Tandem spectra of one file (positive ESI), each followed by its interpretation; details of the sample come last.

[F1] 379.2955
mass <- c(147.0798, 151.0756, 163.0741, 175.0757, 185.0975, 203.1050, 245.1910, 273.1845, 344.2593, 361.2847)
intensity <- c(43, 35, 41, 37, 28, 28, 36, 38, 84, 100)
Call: Tentative composition C22H39N2O3+. It comes off at 5.4 min.

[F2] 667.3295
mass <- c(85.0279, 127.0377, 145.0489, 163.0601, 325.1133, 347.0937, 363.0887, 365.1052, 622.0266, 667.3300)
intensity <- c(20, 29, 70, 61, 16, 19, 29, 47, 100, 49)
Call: C32H52NaO13+; most likely C32H52O13 as [M+Na]+. No structure assigned. This scan alone may not settle the call. It comes off at 5.6 min.

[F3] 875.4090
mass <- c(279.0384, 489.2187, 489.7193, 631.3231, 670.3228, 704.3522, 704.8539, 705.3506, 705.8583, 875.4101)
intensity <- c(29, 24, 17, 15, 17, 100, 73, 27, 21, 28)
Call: Not annotated. It comes off at 5.9 min.

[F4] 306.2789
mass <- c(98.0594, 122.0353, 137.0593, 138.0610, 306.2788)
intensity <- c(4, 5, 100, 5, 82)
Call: The ion is C20H36NO+. This scan alone may not settle the call. Some main peaks are unassigned, so the spectrum may be mixed. It comes off at 6.5 min.

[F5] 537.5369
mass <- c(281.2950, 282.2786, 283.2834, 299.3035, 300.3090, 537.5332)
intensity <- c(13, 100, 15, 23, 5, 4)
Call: Peaks explained: 282.2786 C18H36NO+, 281.2950 C18H37N2+. [M+H]+ of C34H68N2O2; a weak lead is N-[2-(hexadecanoylamino)ethyl]hexadecanamide, CCCCCCCCCCCCCCCC(=O)NCCNC(=O)CCCCCCCCCCCCCCC or something close to it. Class: Fatty Acyls. It comes off at 12.0 min.
Ranked candidates for C34H68N2O2 [M+H]+: 0.68 N-[2-(hexadecanoylamino)ethyl]hexadecanamide, CCCCCCCCCCCCCCCC(=O)NCCNC(=O)CCCCCCCCCCCCCCC; 0.32 something else

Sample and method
Source given for the study: food metagenome
Mass spectrometer: maXis
Method: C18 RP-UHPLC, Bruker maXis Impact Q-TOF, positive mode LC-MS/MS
Extract: ethanol
Material: food and beverage
Project: Global Foodomics dataset 3500
Repository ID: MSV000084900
